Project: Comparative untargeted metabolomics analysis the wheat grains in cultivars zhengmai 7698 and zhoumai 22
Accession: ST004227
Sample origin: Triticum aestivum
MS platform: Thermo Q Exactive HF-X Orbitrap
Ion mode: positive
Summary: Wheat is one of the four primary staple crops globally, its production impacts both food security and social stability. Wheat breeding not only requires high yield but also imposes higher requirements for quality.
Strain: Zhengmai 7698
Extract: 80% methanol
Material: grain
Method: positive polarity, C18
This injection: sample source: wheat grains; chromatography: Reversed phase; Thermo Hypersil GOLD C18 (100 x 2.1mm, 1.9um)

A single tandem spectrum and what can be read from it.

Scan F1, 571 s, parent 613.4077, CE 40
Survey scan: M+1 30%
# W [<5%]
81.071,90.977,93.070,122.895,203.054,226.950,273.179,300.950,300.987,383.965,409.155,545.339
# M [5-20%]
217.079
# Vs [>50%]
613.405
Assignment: Small ions: 93.070 C7H9+, 81.071 C6H9+. No confident formula. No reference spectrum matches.
